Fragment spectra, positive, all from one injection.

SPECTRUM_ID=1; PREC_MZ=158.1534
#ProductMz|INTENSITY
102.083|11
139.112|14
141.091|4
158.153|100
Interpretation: Composition C9H20NO+; not identified further. A better scan would help confirm this. Elutes at 4.4 min.

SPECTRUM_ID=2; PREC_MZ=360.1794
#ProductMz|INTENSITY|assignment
105.034|27|C7H5O+
163.077|100|C10H11O2+ (C10H15NO3 lost)
164.051|5|
164.084|23|
197.017|8|
203.071|6|C12H11O3+ (C8H15NO2 lost)
267.276|6|
301.039|10|
319.196|5|
344.158|5|
Interpretation: [M+NH4]+ of C20H22O5; best candidate, uncertain: Di(propylene glycol) dibenzoate, CC(COCC(C)OC(=O)c1ccccc1)OC(=O)c1ccccc1. Likely class: Benzene and substituted derivatives. Estimated probability 0.58. Elutes at 4.4 min.
Ranked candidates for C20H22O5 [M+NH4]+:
- 58% Di(propylene glycol) dibenzoate, CC(COCC(C)OC(=O)c1ccccc1)OC(=O)c1ccccc1
- 14% 2-(2-benzoyloxypropoxy)propyl benzoate, CC(COC(=O)c1ccccc1)OCC(C)OC(=O)c1ccccc1
- 6% 2-(1-benzoyloxypropan-2-yloxy)propyl benzoate, CC(COC(=O)c1ccccc1)OC(C)COC(=O)c1ccccc1
- 4% 3-(3-benzoyloxypropoxy)propyl benzoate, O=C(OCCCOCCCOC(=O)c1ccccc1)c1ccccc1
- 18% not listed

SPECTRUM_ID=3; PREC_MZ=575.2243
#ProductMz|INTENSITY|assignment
160.999|5|
233.071|14|
261.109|24|C13H18NaO4+
337.105|34|
338.107|8|
365.014|5|
365.056|4|
365.137|100|
366.142|16|
367.144|8|
Interpretation: C31H36NaO9+; most likely C31H36O9 as [M+Na]+. No structure assigned. Estimated probability 0.75. Elutes at 4.4 min.

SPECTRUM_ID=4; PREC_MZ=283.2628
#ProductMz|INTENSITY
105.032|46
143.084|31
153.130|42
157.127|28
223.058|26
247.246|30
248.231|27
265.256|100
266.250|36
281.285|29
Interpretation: Composition C18H35O2+; not identified further. Much of the strong signal is not assigned to this ion. Elutes at 4.4 min.

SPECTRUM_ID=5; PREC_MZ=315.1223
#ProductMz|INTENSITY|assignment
105.033|11|C7H5O+ benzoyl
149.060|100|C9H9O2+ (piece *CCOC(=O)c1ccccc1)
150.041|3|
150.067|11|
Interpretation: Likely Diethylene glycol dibenzoate, O=C(OCCOCCOC(=O)c1ccccc1)c1ccccc1 (C18H18O5, [M+H]+). Estimated probability 0.84. Elutes at 4.7 min.
Ranked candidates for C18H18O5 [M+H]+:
- 84% Diethylene glycol dibenzoate, O=C(OCCOCCOC(=O)c1ccccc1)c1ccccc1
- 16% not listed

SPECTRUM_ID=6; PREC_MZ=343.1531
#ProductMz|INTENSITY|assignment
104.997|3|
105.034|16|C7H5O+
106.037|2|
163.021|5|
163.044|11|
163.077|100|C10H11O2+ (C10H12O3 lost)
164.078|11|
165.100|3|
236.853|3|
325.972|3|
Interpretation: [M+H]+ of C20H22O5; best candidate, uncertain: Di(propylene glycol) dibenzoate, CC(COCC(C)OC(=O)c1ccccc1)OC(=O)c1ccccc1. A better scan would help confirm this. Estimated probability 0.56. Elutes at 4.8 min.
Ranked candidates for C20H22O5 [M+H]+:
- 56% Di(propylene glycol) dibenzoate, CC(COCC(C)OC(=O)c1ccccc1)OC(=O)c1ccccc1
- 8% 2-(2-benzoyloxypropoxy)propyl benzoate, CC(COC(=O)c1ccccc1)OCC(C)OC(=O)c1ccccc1
- 5% 3-(3-benzoyloxypropoxy)propyl benzoate, O=C(OCCCOCCCOC(=O)c1ccccc1)c1ccccc1
- 31% not listed

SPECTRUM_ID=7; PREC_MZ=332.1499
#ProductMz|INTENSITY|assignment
105.021|7|
149.023|8|C8H5O3+ (C10H17NO2 lost)
149.060|100|C9H9O2+ (C9H13NO3 lost)
150.061|11|
197.021|3|
262.142|4|C15H20NO3+ (C3H2O2 lost)
262.924|4|
277.101|3|
315.124|7|C18H19O5+ (NH3 lost)
316.129|2|
Interpretation: Best ion formula, uncertain: C18H22NO5+. A better scan would help confirm this. Estimated probability 0.85. Elutes at 4.8 min.
Ranked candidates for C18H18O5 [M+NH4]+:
- 29% Diethylene glycol dibenzoate, O=C(OCCOCCOC(=O)c1ccccc1)c1ccccc1
- 71% not listed

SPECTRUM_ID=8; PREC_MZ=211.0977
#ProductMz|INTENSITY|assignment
105.035|58|C7H5O+ benzoyl
149.029|11|
149.059|100|C9H9O2+ (piece *CCOC(=O)c1ccccc1)
150.050|11|
155.201|2|
167.060|2|
Interpretation: Likely 2-(2-Hydroxyethoxy)ethyl benzoate, O=C(OCCOCCO)c1ccccc1 (C11H14O4, [M+H]+). Estimated probability 0.81. Elutes at 4.9 min.
Ranked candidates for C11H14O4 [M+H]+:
- 81% 2-(2-Hydroxyethoxy)ethyl benzoate, O=C(OCCOCCO)c1ccccc1
- 19% not listed

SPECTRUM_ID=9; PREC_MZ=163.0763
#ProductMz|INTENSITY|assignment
105.009|6|
105.034|35|C7H5O+ (C3H6O lost)
132.980|5|
163.075|100|C10H11O2+ (precursor)
Interpretation: C10H11O2+; most likely C10H10O2 as [M+H]+. No structure assigned. A better scan would help confirm this. Estimated probability 0.76. Elutes at 4.9 min.
Ranked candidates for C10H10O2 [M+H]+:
- 28% Allyl benzoate, C=CCOC(=O)c1ccccc1
- 7% Benzoylacetone, CC(=O)CC(=O)c1ccccc1
- 3% cyclopropyl benzoate, O=C(OC1CC1)c1ccccc1
- 62% not listed

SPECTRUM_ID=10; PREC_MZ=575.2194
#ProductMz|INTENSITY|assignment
233.077|13|C11H14NaO4+
261.115|35|C15H17O4+
337.048|7|
337.107|56|
338.060|6|
338.107|17|
359.159|6|C22H24NaO3+
365.059|9|C18H14NaO7+
365.134|100|C20H22NaO5+
366.137|32|
Interpretation: C31H36NaO9+; most likely C31H36O9 as [M+Na]+. No structure assigned. Estimated probability 0.77. Elutes at 4.9 min.

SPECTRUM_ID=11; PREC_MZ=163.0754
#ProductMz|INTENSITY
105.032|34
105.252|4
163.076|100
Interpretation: Composition C10H11O2+; not identified further. A better scan would help confirm this. Elutes at 4.9 min.

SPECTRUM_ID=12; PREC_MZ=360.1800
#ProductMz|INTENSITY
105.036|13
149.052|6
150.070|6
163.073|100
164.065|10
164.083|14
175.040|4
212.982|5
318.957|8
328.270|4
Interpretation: Composition C20H26NO5+; not identified further. A better scan would help confirm this. Much of the strong signal is not assigned to this ion. Elutes at 5.0 min.

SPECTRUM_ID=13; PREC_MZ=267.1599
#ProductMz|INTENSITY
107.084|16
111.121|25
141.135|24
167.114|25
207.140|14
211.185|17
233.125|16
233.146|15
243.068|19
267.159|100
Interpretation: Best ion formula, uncertain: C15H23O4+. A better scan would help confirm this. Elutes at 5.3 min.

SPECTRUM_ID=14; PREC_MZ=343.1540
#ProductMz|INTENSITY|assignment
105.033|16|C7H5O+
163.075|100|C10H11O2+ (C10H12O3 lost)
164.081|11|
177.091|2|
181.159|2|
341.206|2|
Interpretation: Tentatively Di(propylene glycol) dibenzoate, CC(COCC(C)OC(=O)c1ccccc1)OC(=O)c1ccccc1 or a related isomer (C20H22O5, [M+H]+). A better scan would help confirm this. Estimated probability 0.60. Elutes at 5.4 min.
Ranked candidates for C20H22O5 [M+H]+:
- 31% Di(propylene glycol) dibenzoate, CC(COCC(C)OC(=O)c1ccccc1)OC(=O)c1ccccc1
- 21% 2-(2-benzoyloxypropoxy)propyl benzoate, CC(COC(=O)c1ccccc1)OCC(C)OC(=O)c1ccccc1
- 8% 3-(3-benzoyloxypropoxy)propyl benzoate, O=C(OCCCOCCCOC(=O)c1ccccc1)c1ccccc1
- 3% 3-(2-benzoyloxypropoxy)propyl benzoate, CC(COCCCOC(=O)c1ccccc1)OC(=O)c1ccccc1
- 37% not listed

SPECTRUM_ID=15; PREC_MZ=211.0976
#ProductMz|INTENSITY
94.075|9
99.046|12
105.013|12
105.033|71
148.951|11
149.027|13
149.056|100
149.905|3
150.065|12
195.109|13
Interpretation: Composition C11H15O4+; not identified further. A better scan would help confirm this. Much of the strong signal is not assigned to this ion. Elutes at 5.4 min.

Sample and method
Acquired on: maXis
Study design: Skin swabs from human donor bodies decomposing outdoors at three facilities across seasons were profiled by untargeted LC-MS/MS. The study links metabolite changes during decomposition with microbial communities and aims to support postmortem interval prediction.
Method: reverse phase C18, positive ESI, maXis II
Run type: blank
Dataset: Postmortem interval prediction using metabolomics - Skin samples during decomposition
